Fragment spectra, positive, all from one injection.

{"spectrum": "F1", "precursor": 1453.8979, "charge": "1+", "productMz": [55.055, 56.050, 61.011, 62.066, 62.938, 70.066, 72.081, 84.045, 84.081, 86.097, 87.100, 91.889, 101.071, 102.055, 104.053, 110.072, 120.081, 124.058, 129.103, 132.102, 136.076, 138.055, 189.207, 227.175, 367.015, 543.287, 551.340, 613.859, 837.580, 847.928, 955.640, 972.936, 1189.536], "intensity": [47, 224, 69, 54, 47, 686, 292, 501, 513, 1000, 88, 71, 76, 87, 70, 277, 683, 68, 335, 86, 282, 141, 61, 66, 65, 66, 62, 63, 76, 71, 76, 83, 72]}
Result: Fragments with one fitting formula: 138.055 C7H8NO2+, 136.076 C8H10NO+, 132.102 C6H14NO2+, 129.103 C6H13N2O+, 120.081 C8H10N+, 110.072 C5H8N3+, 102.055 C4H8NO2+, 101.071 C4H9N2O+, 86.097 C5H12N+, 84.081 C5H10N+, 84.045 C4H6NO+, 72.081 C4H10N+, 70.066 C4H8N+, 56.050 C3H6N+. Possible markers: 136.076 (tyrosine immonium), 120.081 (phenylalanine immonium), 110.072 (histidine immonium). Observed at 228 s.

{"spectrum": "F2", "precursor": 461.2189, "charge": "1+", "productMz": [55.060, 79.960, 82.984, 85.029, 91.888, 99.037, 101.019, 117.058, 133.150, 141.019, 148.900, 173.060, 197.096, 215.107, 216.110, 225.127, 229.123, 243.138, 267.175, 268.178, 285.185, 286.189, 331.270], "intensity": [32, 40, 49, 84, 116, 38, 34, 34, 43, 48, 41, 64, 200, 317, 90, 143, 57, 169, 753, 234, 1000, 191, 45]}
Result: Ion C25H33O8+, likely [M+H]+ of C25H32O8; structure open. Estimated probability 0.86. Observed at 259 s.
Fragment ions: m/z 85.029 C4H5O2+; m/z 141.019 C6H5O4+; m/z 173.060 C11H9O2+; m/z 197.096 C14H13O+; m/z 215.107 C14H15O2+; m/z 225.127 C16H17O+; m/z 229.123 C15H17O2+; m/z 243.138 C16H19O2+; m/z 267.175 C19H23O+; m/z 285.185 C19H25O2+

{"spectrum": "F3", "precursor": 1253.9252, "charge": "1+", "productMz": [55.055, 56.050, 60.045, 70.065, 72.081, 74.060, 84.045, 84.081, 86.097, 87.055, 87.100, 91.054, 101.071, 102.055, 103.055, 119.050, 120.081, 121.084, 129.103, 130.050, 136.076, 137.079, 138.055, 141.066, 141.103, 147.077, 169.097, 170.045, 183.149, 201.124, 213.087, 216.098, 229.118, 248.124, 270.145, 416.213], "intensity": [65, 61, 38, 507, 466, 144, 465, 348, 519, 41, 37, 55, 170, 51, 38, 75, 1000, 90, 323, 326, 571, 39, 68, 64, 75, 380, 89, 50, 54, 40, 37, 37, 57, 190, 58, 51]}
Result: Fragments with one fitting formula: 170.045 C7H8NO4+, 169.097 C8H13N2O2+, 147.077 C5H11N2O3+, 141.103 C7H13N2O+, 141.066 C6H9N2O2+, 138.055 C7H8NO2+, 136.076 C8H10NO+, 130.050 C5H8NO3+, 129.103 C6H13N2O+, 120.081 C8H10N+, 102.055 C4H8NO2+, 101.071 C4H9N2O+, 91.054 C7H7+, 86.097 C5H12N+, 84.081 C5H10N+, 84.045 C4H6NO+, 74.060 C3H8NO+, 72.081 C4H10N+, 70.065 C4H8N+, 56.050 C3H6N+, 55.055 C4H7+. Possible markers: 136.076 (tyrosine immonium), 120.081 (phenylalanine immonium), 86.097 (leucine or isoleucine immonium). Observed at 273 s.

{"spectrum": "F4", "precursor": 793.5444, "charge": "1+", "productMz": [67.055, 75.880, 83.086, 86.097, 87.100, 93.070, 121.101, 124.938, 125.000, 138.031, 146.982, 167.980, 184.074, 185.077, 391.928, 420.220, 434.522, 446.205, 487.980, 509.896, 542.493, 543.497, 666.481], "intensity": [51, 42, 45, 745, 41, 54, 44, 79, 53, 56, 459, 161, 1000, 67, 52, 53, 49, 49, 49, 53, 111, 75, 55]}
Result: Fragments with one fitting formula: 93.070 C7H9+, 86.097 C5H12N+, 67.055 C5H7+. Observed at 412 s.

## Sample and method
Sample origin: Homo sapiens
Instrument: Q Exactive
Study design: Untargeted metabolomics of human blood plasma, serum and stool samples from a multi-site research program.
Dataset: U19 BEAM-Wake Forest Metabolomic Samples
Tags: Serum, Plasma, Fecal
